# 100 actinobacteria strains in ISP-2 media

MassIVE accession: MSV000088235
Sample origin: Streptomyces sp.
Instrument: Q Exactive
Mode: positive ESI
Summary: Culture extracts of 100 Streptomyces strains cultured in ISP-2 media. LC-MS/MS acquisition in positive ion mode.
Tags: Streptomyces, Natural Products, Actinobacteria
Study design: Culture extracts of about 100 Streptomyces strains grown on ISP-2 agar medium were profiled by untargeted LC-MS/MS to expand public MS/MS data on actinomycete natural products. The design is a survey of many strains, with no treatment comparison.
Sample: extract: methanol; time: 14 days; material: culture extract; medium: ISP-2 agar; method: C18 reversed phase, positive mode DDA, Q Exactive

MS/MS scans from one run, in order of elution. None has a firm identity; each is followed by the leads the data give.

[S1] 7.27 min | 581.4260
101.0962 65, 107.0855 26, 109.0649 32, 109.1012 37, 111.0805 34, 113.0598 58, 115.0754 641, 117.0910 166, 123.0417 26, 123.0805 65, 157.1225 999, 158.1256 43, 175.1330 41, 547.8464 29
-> Tentative composition C30H61O10+. Estimated probability 0.60.
Chance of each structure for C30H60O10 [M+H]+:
- C=CCOCC(C)OCC(C)OCC(C)OCC(C)OCC(C)OCC(C)OCC(C)OCC(C)OCC(C)O (in silico) 0.11
- C=CCOC(C)COC(C)COC(C)COC(C)COC(C)COC(C)COC(C)COC(C)COC(C)CO (in silico) 0.03
- none of these 0.86
Fragment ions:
- 175.1330: C9H19O3+
- 157.1225: C9H17O2+
- 123.0805: C8H11O+
- 117.0910: C6H13O2+
- 115.0754: C6H11O2+
- 113.0598: C6H9O2+
- 101.0962: C6H13O+

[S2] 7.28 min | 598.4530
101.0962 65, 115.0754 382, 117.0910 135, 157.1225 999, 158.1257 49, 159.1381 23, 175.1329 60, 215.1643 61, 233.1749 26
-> Likely formula C30H60O10 ([M+NH4]+, ion C30H64NO10+). Class: Organooxygen compounds. Estimated probability 0.87.
Chance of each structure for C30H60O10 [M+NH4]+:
- C=CCOCC(C)OCC(C)OCC(C)OCC(C)OCC(C)OCC(C)OCC(C)OCC(C)OCC(C)O (in silico) 0.09
- C=CCOC(C)COC(C)COC(C)COC(C)COC(C)COC(C)COC(C)COC(C)COC(C)CO (in silico) 0.06
- none of these 0.85
Fragment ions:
- 215.1643: C12H23O3+
- 175.1329: C9H19O3+
- 157.1225: C9H17O2+
- 117.0910: C6H13O2+
- 115.0754: C6H11O2+
- 101.0962: C6H13O+

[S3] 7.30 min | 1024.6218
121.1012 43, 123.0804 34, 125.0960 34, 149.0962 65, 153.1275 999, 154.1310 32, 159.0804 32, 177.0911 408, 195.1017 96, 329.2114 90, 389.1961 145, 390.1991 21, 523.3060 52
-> [M+NH4]+ of C54H86O17; a weak lead is CCC1C(C)OC(C(C)C(O)C(C)C2OC(=O)C=CC=CC(C)C(C(C)C(O)C(C)C3(O)CC(OC4CC(O)C(O)C(C)O4)C(CC)C(C)O3)OC(=O)C=CC=CC2C)=CC1OC1CC(O)C(O)C(C)O1 or something close to it. Class: Macrolides and analogues. Estimated probability 0.52.
Chance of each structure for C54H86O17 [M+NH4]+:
- CCC1C(C)OC(C(C)C(O)C(C)C2OC(=O)C=CC=CC(C)C(C(C)C(O)C(C)C3(O)CC(OC4CC(O)C(O)C(C)O4)C(CC)C(C)O3)OC(=O)C=CC=CC2C)=CC1OC1CC(O)C(O)C(C)O1 0.36
- CCC1C(C)OC(O)(C(C)C(O)C(C)C2OC(=O)C=CC=CC(C)C(C(C)C(O)C(C)C(=O)OC3OC(C)C(CC)C3C3CC(O)C(O)C(C)O3)OC(=O)C=CC=CC2C)CC1C1CC(O)C(O)C(C)O1 0.03
- none of these 0.61
Fragment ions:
- 389.1961: C22H29O6+
- 329.2114: C21H29O3+
- 195.1017: C11H15O3+
- 177.0911: C11H13O2+
- 153.1275: C10H17O+
- 149.0962: C10H13O+
- 121.1012: C9H13+

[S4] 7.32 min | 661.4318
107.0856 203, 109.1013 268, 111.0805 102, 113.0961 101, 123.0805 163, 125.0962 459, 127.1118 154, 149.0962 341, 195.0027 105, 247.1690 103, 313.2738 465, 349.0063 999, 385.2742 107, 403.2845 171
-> Low-mass fragments fit 149.0962 C10H13O+, 127.1118 C8H15O+, 125.0962 C8H13O+, 123.0805 C8H11O+, 113.0961 C7H13O+, 111.0805 C7H11O+, 109.1013 C8H13+, 107.0856 C8H11+.

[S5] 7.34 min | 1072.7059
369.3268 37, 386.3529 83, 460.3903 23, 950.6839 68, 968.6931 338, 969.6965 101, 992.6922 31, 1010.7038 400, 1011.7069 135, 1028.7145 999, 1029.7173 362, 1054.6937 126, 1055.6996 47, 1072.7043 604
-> Neutral losses: H2O to 1054.6937, CO2 to 1028.7145.

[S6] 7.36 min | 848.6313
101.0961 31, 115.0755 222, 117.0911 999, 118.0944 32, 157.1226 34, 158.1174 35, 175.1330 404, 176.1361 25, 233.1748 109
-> [M+NH4]+ of C42H86O15, probably CC(O)COC(C)COC(C)COC(C)COC(C)COC(C)COC(C)COC(C)COC(C)COC(C)COC(C)COC(C)COC(C)COC(C)CO. Class: Organooxygen compounds. Estimated probability 0.78.
Chance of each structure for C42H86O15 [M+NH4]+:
- CC(O)COC(C)COC(C)COC(C)COC(C)COC(C)COC(C)COC(C)COC(C)COC(C)COC(C)COC(C)COC(C)COC(C)CO 0.78
- none of these 0.22
Fragment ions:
- 233.1748: C12H25O4+
- 175.1330: C9H19O3+
- 117.0911: C6H13O2+
- 115.0755: C6H11O2+

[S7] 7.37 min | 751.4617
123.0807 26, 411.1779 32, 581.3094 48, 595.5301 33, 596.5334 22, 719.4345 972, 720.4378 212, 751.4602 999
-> Tentative composition C41H67O12+. This ion alone may not settle the call. Estimated probability 0.54.
Fragment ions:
- 751.4602: C41H67O12+ precursor
- 719.4345: C40H63O11+ (CH4O lost)

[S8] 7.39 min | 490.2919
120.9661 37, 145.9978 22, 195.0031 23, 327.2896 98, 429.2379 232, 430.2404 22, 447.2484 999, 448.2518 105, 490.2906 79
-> A weak lead: LPE 17:0, C22H46NO7P, [M+Na]+. Estimated probability 0.95.
Fragment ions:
- 490.2906: C22H46NNaO7P+ precursor
- 447.2484: C20H41NaO7P+ (C2H5N lost)
- 429.2379: C20H39NaO6P+ (C2H7NO lost)
- 327.2896: C20H39O3+

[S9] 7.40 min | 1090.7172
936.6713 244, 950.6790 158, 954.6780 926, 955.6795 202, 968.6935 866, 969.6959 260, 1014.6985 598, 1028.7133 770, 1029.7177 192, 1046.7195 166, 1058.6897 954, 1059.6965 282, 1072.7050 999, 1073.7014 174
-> Neutral losses: H2O to 1072.7050, CH4O to 1058.6897.

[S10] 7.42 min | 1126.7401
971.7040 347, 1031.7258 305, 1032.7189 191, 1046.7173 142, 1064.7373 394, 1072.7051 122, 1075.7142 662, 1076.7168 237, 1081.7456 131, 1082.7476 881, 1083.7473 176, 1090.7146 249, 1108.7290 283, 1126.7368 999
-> Neutral losses: H2O to 1108.7290.

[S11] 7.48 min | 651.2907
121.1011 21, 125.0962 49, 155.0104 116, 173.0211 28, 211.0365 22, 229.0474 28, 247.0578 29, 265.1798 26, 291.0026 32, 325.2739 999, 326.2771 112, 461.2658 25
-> Tentative composition C26H53O14P2+. Estimated probability 0.62.
Chance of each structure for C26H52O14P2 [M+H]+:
- CCCCCCCC=CCCCCCCCC(=O)OCC(O)COP(=O)(O)OCC(O)COP(=O)(O)OCC(O)CO (in silico) 0.15
- none of these 0.85
Fragment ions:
- 325.2739: C20H37O3+
- 155.0104: C3H8O5P+
- 125.0962: C8H13O+

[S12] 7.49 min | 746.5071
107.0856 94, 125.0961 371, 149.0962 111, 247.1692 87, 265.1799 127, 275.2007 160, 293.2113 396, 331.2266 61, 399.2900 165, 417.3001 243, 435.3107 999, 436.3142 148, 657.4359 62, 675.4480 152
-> Low-mass fragments fit 149.0962 C10H13O+, 125.0961 C8H13O+, 107.0856 C8H11+.

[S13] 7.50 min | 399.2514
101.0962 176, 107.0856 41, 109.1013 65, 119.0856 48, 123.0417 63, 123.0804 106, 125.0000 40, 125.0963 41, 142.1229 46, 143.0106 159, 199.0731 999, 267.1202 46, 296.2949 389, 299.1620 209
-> [M+H]+ of C18H39O7P, probably Tri(butoxyethyl)phosphate, CCCCOCCOP(=O)(OCCOCCCC)OCCOCCCC. Class: Organic phosphoric acids and derivatives. Estimated probability 0.89.
Chance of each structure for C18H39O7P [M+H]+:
- Tri(butoxyethyl)phosphate, CCCCOCCOP(=O)(OCCOCCCC)OCCOCCCC 0.89
- none of these 0.11
Fragment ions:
- 299.1620: C12H28O6P+ (*OP(=O)(OCCOCCCC)OCCOCCCC)
- 199.0731: C6H16O5P+
- 143.0106: C2H8O5P+
- 125.0963: C8H13O+
- 125.0000: C2H6O4P+
- 123.0804: C8H11O+
- 119.0856: C9H11+
- 109.1013: C8H13+
- 107.0856: C8H11+
- 101.0962: C6H13O+ (*CCOCCCC)

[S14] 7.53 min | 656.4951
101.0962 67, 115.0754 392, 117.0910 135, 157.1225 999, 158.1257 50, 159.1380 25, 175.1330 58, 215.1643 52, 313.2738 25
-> Likely formula C33H66O11 ([M+NH4]+, ion C33H70NO11+). Estimated probability 0.82.
Chance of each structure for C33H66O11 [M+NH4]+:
- C=CCOCC(C)OCC(C)OCC(C)OCC(C)OCC(C)OCC(C)OCC(C)OCC(C)OCC(C)OCC(C)O (in silico) 0.09
- C=CCOC(C)COC(C)COC(C)COC(C)COC(C)COC(C)COC(C)COC(C)COC(C)COC(C)CO (in silico) 0.06
- C=CCOCCCOCCCOCCCOCCCOCCCOCCCOCCCOCCCOCCCOCC(C)O 0.05
- CCC(C)(C)C(=O)OCC(C)OCC(C)OCC(C)OCC(C)OCC(C)OCC(C)OCC(C)OCC(C)OCC(C)O 0.03
- none of these 0.77
Fragment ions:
- 215.1643: C12H23O3+
- 175.1330: C9H19O3+
- 157.1225: C9H17O2+
- 117.0910: C6H13O2+
- 115.0754: C6H11O2+
- 101.0962: C6H13O+

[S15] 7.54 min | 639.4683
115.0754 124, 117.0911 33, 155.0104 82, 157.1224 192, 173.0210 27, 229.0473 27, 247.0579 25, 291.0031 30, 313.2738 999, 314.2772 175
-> Tentative composition C33H67O11+. This ion alone may not settle the call. Estimated probability 0.80.
Fragment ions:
- 313.2738: C19H37O3+
- 157.1224: C9H17O2+
- 115.0754: C6H11O2+

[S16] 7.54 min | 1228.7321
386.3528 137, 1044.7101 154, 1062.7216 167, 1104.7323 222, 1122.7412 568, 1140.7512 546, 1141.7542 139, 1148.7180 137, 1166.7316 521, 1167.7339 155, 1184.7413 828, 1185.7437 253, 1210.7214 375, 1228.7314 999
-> [M+H]+ of C62H105N3O21; a weak lead is Niphimycin E, CNC(=N)NCCCC=CCCCC(C)CC(C)C1OC(=O)C(C)C(O)C=CC(C)C(O)CC(O)C(C)C(O)CCC(C)C(OC(=O)CC(=O)O)CC2(O)OC(CC(OC(=O)CC(=O)O)CC(O)CC(O)C(C)C(O)C=CC=CC1C)CC(O)C2O or something close to it. Class: Carboxylic acids and derivatives. Estimated probability 0.51.
Chance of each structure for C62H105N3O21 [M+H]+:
- 19-O-malonylniphimycin, CNC(=N)NCCCC=CCCCC(C)CC(C)C1OC(=O)C(C)C(O)C=CC(C)C(O)CC(O)C(C)C(O)CCC(C)C(O)CC2(O)OC(CC(OC(=O)CC(=O)O)CC(O)CC(O)C(C)C(O)C=CC=CC1C)CC(OC(=O)CC(=O)O)C2O 0.16
- Niphimycin D, CN=C(N)NCCCC=CCCCC(C)CC(C)C1OC(=O)C(C)C(O)C=CC(C)C(O)CC(O)C(C)C(O)CCC(C)C(O)CC2(O)OC(CC(O)CC(OC(=O)CC(=O)O)CC(O)C(C)C(O)C=CC=CC1C)CC(OC(=O)CC(=O)O)C2O 0.09
- Niphimycin E, CNC(=N)NCCCC=CCCCC(C)CC(C)C1OC(=O)C(C)C(O)C=CC(C)C(O)CC(O)C(C)C(O)CCC(C)C(OC(=O)CC(=O)O)CC2(O)OC(CC(OC(=O)CC(=O)O)CC(O)CC(O)C(C)C(O)C=CC=CC1C)CC(O)C2O 0.04
- CNC(=N)NCCCC=CCCCC(C)CC(C)C1OC(=O)C(C)C(O)C=CC(C)C(O)CC(O)C(C)C(O)CCC(C)C(O)CC2(O)OC(CC(OC(=O)CC(=O)O)CC(O)CC(O)C(C)C(O)C=CC=CC1C)CC(O)C2OC(=O)CC(=O)O 0.03
- none of these 0.68
Fragment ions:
- 1228.7314: C62H106N3O21+ precursor
- 1210.7214: C62H104N3O20+ (H2O lost)
- 1184.7413: C61H106N3O19+ (CO2 lost)
- 1166.7316: C61H104N3O18+ (CH2O3 lost)
- 1140.7512: C60H106N3O17+ (C2O4 lost)
- 1122.7412: C60H104N3O16+
- 1104.7323: C60H102N3O15+
- 1062.7216: C58H100N3O14+
- 1044.7101: C58H98N3O13+
- 386.3528: C25H44N3+

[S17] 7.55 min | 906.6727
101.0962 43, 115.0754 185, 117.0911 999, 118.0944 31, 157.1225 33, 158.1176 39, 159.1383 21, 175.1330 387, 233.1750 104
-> [M+NH4]+ of C45H92O16, probably CC(O)COC(C)COC(C)COC(C)COC(C)COC(C)COC(C)COC(C)COC(C)COC(C)COC(C)COC(C)COC(C)COC(C)COC(C)CO. Class: Organooxygen compounds. Estimated probability 0.76.
Chance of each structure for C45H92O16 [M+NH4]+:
- CC(O)COC(C)COC(C)COC(C)COC(C)COC(C)COC(C)COC(C)COC(C)COC(C)COC(C)COC(C)COC(C)COC(C)COC(C)CO 0.76
- none of these 0.24
Fragment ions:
- 233.1750: C12H25O4+
- 175.1330: C9H19O3+
- 117.0911: C6H13O2+
- 115.0754: C6H11O2+
- 101.0962: C6H13O+

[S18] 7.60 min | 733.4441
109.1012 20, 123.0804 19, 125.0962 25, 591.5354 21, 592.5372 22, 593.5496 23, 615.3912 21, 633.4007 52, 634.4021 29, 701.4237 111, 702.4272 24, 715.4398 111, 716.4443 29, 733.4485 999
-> Low-mass fragments fit 125.0962 C8H13O+, 123.0804 C8H11O+, 109.1012 C8H13+.

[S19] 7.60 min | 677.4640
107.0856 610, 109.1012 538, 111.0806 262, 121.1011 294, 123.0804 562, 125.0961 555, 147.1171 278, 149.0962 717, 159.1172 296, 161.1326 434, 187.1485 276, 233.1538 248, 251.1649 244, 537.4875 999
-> Low-mass fragments fit 161.1326 C12H17+, 159.1172 C12H15+, 149.0962 C10H13O+, 147.1171 C11H15+, 125.0961 C8H13O+, 123.0804 C8H11O+, 121.1011 C9H13+, 111.0806 C7H11O+, 109.1012 C8H13+, 107.0856 C8H11+. Candidate ion formulas, none certain: C39H65O9+, score 0.26.

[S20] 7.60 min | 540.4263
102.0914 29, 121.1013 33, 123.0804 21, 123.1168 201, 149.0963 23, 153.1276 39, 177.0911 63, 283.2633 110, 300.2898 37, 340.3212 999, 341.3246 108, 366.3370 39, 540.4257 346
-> Likely formula C31H57NO6 ([M+H]+, ion C31H58NO6+). Class: Fatty Acyls. Estimated probability 0.80.
Chance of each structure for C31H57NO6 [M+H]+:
- CCCCCCCCCCCCCCCC(=O)OCCN1C(C)(C)CC(OC(=O)CCC(=O)O)CC1(C)C (in silico) 0.23
- none of these 0.77
Fragment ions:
- 540.4257: C31H58NO6+ precursor
- 340.3212: C21H42NO2+
- 283.2633: C18H35O2+
- 177.0911: C11H13O2+
- 123.1168: C9H15+

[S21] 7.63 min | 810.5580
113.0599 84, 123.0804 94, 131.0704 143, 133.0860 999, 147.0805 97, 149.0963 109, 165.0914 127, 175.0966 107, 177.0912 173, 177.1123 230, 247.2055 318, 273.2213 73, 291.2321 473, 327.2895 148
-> [M+NH4]+ of C41H76O14; a weak lead is CCCCCCCCCc1ccc(OCCOCCOCCOCCOCCOCCOCCOCCOCCOCCOCCOCCOCCO)cc1 or something close to it. Class: Phenol ethers. Estimated probability 0.52.
Chance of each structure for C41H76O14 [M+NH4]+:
- CCCCCCCCCc1ccc(OCCOCCOCCOCCOCCOCCOCCOCCOCCOCCOCCOCCOCCO)cc1 0.38
- CCC(C)CCC(CC)c1ccc(OCCOCCOCCOCCOCCOCCOCCOCCOCCOCCOCCOCCOCCO)cc1 0.06
- CCCCCCC(C)(C)c1ccc(OCCOCCOCCOCCOCCOCCOCCOCCOCCOCCOCCOCCOCCO)cc1 0.05
- CCCCCC(C)(CC)c1ccc(OCCOCCOCCOCCOCCOCCOCCOCCOCCOCCOCCOCCOCCO)cc1 0.04
- none of these 0.47
Fragment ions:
- 327.2895: C20H39O3+
- 291.2321: C19H31O2+
- 273.2213: C19H29O+
- 247.2055: C17H27O+
- 177.1123: C8H17O4+
- 177.0912: C11H13O2+
- 175.0966: C8H15O4+
- 165.0914: C10H13O2+
- 149.0963: C10H13O+
- 147.0805: C10H11O+
- 133.0860: C6H13O3+
- 131.0704: C6H11O3+
- 123.0804: C8H11O+
- 113.0599: C6H9O2+

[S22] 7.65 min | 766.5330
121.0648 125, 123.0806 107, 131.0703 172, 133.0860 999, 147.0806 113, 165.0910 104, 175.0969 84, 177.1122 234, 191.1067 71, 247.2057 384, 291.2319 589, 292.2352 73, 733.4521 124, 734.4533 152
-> [M+NH4]+ of C39H72O13; a weak lead is CCCCCCCCCc1ccc(OCCOCCOCCOCCOCCOCCOCCOCCOCCOCCOCCOCCO)cc1 or something close to it. Class: Phenol ethers. Estimated probability 0.52.
Chance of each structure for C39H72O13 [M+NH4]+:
- CCCCCCCCCc1ccc(OCCOCCOCCOCCOCCOCCOCCOCCOCCOCCOCCOCCO)cc1 0.36
- CCC(C)CCC(CC)c1ccc(OCCOCCOCCOCCOCCOCCOCCOCCOCCOCCOCCOCCO)cc1 0.04
- CCCCCCC(C)(C)c1ccc(OCCOCCOCCOCCOCCOCCOCCOCCOCCOCCOCCOCCO)cc1 0.03
- none of these 0.57
Fragment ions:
- 291.2319: C19H31O2+
- 247.2057: C17H27O+
- 191.1067: C12H15O2+
- 177.1122: C8H17O4+
- 175.0969: C8H15O4+
- 165.0910: C10H13O2+
- 147.0806: C10H11O+
- 133.0860: C6H13O3+
- 131.0703: C6H11O3+
- 123.0806: C8H11O+
- 121.0648: C8H9O+

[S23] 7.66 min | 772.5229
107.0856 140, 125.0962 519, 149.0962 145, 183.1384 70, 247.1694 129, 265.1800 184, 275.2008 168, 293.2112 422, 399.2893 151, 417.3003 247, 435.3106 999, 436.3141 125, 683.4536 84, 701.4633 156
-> Low-mass fragments fit 149.0962 C10H13O+, 125.0962 C8H13O+, 107.0856 C8H11+.

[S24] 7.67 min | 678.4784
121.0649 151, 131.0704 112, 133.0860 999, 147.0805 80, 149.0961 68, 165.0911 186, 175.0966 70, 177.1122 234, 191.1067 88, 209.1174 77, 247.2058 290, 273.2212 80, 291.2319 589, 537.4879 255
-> [M+NH4]+ of C35H64O11; a weak lead is CCCCCCCCCc1ccc(OCCOCCOCCOCCOCCOCCOCCOCCOCCOCCO)cc1 or something close to it. Class: Phenol ethers. Estimated probability 0.52.
Chance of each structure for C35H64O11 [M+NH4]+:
- CCCCCCCCCc1ccc(OCCOCCOCCOCCOCCOCCOCCOCCOCCOCCO)cc1 0.20
- CCCCCC(C)(CC)c1ccc(OCCOCCOCCOCCOCCOCCOCCOCCOCCOCCO)cc1 0.03
- none of these 0.77
Fragment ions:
- 537.4879: C34H65O4+
- 291.2319: C19H31O2+
- 273.2212: C19H29O+
- 247.2058: C17H27O+
- 209.1174: C12H17O3+
- 191.1067: C12H15O2+
- 177.1122: C8H17O4+
- 175.0966: C8H15O4+
- 165.0911: C10H13O2+
- 149.0961: C10H13O+
- 147.0805: C10H11O+
- 133.0860: C6H13O3+
- 131.0704: C6H11O3+
- 121.0649: C8H9O+

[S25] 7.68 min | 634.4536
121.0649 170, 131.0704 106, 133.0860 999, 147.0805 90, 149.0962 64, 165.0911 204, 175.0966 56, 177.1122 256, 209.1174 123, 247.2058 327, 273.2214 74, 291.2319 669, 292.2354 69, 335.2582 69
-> Tentatively Nonoxynol-9, CCCCCCCCCc1ccc(OCCOCCOCCOCCOCCOCCOCCOCCOCCO)cc1 (C33H60O10, [M+NH4]+). Class: Phenol ethers. Estimated probability 0.52.
Chance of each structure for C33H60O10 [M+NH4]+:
- Nonoxynol-9, CCCCCCCCCc1ccc(OCCOCCOCCOCCOCCOCCOCCOCCOCCO)cc1 0.52
- CCC(C)CCC(CC)c1ccc(OCCOCCOCCOCCOCCOCCOCCOCCOCCO)cc1 0.07
- CCC(C)CC(C)(CC)c1ccc(OCCOCCOCCOCCOCCOCCOCCOCCOCCO)cc1 0.06
- CCCCCCC(C)(C)c1ccc(OCCOCCOCCOCCOCCOCCOCCOCCOCCO)cc1 0.05
- none of these 0.30
Fragment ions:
- 335.2582: C21H35O3+
- 291.2319: C19H31O2+
- 273.2214: C19H29O+
- 247.2058: C17H27O+
- 209.1174: C12H17O3+
- 177.1122: C8H17O4+
- 175.0966: C8H15O4+
- 165.0911: C10H13O2+
- 149.0962: C10H13O+
- 147.0805: C10H11O+
- 133.0860: C6H13O3+
- 131.0704: C6H11O3+
- 121.0649: C8H9O+

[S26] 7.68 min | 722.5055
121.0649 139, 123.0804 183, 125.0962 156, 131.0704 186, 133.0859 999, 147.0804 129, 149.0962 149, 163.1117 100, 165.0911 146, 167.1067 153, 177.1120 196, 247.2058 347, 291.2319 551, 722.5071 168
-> [M+NH4]+ of C37H68O12; a weak lead is CCCCCCCCCc1ccc(OCCOCCOCCOCCOCCOCCOCCOCCOCCOCCOCCO)cc1 or something close to it. Class: Phenol ethers. Estimated probability 0.52.
Chance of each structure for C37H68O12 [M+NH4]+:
- CCCCCCCCCc1ccc(OCCOCCOCCOCCOCCOCCOCCOCCOCCOCCOCCO)cc1 0.39
- CCCCCCC(C)(C)c1ccc(OCCOCCOCCOCCOCCOCCOCCOCCOCCOCCOCCO)cc1 0.05
- CCC(C)CCC(CC)c1ccc(OCCOCCOCCOCCOCCOCCOCCOCCOCCOCCOCCO)cc1 0.05
- CCCCCC(C)(CC)c1ccc(OCCOCCOCCOCCOCCOCCOCCOCCOCCOCCOCCO)cc1 0.04
- none of these 0.47
Fragment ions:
- 722.5071: C37H72NO12+ precursor
- 291.2319: C19H31O2+
- 247.2058: C17H27O+
- 177.1120: C8H17O4+
- 167.1067: C10H15O2+
- 165.0911: C10H13O2+
- 163.1117: C11H15O+
- 149.0962: C10H13O+
- 147.0804: C10H11O+
- 133.0859: C6H13O3+
- 131.0704: C6H11O3+
- 125.0962: C8H13O+
- 123.0804: C8H11O+
- 121.0649: C8H9O+

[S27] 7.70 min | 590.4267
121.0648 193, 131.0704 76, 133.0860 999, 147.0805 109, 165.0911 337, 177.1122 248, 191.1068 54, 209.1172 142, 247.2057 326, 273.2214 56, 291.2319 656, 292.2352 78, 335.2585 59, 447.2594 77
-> [M+NH4]+ of C31H56O9; a weak lead is CCCCCCCCCc1ccc(OCCOCCOCCOCCOCCOCCOCCOCCO)cc1 or something close to it. Estimated probability 0.52.
Chance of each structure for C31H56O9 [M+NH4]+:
- CCCCCCCCCc1ccc(OCCOCCOCCOCCOCCOCCOCCOCCO)cc1 0.32
- CCCCCCC(C)(C)c1ccc(OCCOCCOCCOCCOCCOCCOCCOCCO)cc1 0.06
- CCC(C)CCC(CC)c1ccc(OCCOCCOCCOCCOCCOCCOCCOCCO)cc1 0.04
- CCCCC(CCCC)c1ccc(OCCOCCOCCOCCOCCOCCOCCOCCO)cc1 0.04
- CCCCCC(C)(CC)c1ccc(OCCOCCOCCOCCOCCOCCOCCOCCO)cc1 0.03
- none of these 0.51
Fragment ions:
- 447.2594: C22H39O9+
- 291.2319: C19H31O2+
- 273.2214: C19H29O+
- 247.2057: C17H27O+
- 209.1172: C12H17O3+
- 191.1068: C12H15O2+
- 165.0911: C10H13O2+
- 147.0805: C10H11O+
- 131.0704: C6H11O3+
- 121.0648: C8H9O+

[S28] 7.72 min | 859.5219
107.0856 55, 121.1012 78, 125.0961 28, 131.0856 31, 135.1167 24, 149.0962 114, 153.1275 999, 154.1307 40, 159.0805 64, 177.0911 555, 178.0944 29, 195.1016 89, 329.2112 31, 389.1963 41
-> [M+H-H2O]+ of C48H76O14; a weak lead is CCC(C=CC(=O)C(C)C(O)C(C)C1OC(=O)C=CC=CC(C)C(C(C)C(O)C(C)C2(O)CC(OC3CC(O)C(O)C(C)O3)C(CC)C(C)O2)OC(=O)C=CC=CC1C)C(C)O or something close to it. Estimated probability 0.52.
Chance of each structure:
- CCC(C=CC(=O)C(C)C(O)C(C)C1OC(=O)C=CC=CC(C)C(C(C)C(O)C(C)C2(O)CC(OC3CC(O)C(O)C(C)O3)C(CC)C(C)O2)OC(=O)C=CC=CC1C)C(C)O as [M+H-H2O]+ 0.30
- CCC1C(O)CC(O)(C(C)C(O)C(C)C2OC(=O)C=CC=CC(C)C(C(C)C(O)C(C)C3(O)CC(OC4CC(O)C(O)C(C)O4)C(CC)C(C)O3)OC(=O)C=CC=CC2C)OC1C as [M+H-2H2O]+ 0.20
- CCC1C(C)OC(O)(C(C)C(O)C(C)C2OC(=O)C=CC=CC(C)C(C(C)C(O)C(C)C3(O)CC(OC)C(C)C(C)O3)OC(=O)C=CC=CC2C)CC1OC1CC(O)C(O)C(C)O1 as [M+H-2H2O]+ 0.05
- none of these 0.45
Fragment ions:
- 389.1963: C22H29O6+
- 195.1016: C11H15O3+
- 177.0911: C11H13O2+
- 159.0805: C11H11O+
- 153.1275: C10H17O+
- 149.0962: C10H13O+
- 121.1012: C9H13+
- 107.0856: C8H11+

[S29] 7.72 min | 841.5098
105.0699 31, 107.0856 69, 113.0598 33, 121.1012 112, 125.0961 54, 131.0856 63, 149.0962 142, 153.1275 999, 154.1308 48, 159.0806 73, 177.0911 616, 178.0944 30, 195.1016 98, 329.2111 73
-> Tentative composition C48H73O12+. Estimated probability 0.61.
Chance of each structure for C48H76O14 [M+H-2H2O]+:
- CCC(C=CC(=O)C(C)C(O)C(C)C1OC(=O)C=CC=CC(C)C(C(C)C(O)C(C)C2(O)CC(OC3CC(O)C(O)C(C)O3)C(CC)C(C)O2)OC(=O)C=CC=CC1C)C(C)O 0.32
- none of these 0.68
Fragment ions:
- 329.2111: C21H29O3+
- 195.1016: C11H15O3+
- 177.0911: C11H13O2+
- 159.0806: C11H11O+
- 153.1275: C10H17O+
- 149.0962: C10H13O+
- 131.0856: C10H11+
- 125.0961: C8H13O+
- 121.1012: C9H13+
- 107.0856: C8H11+
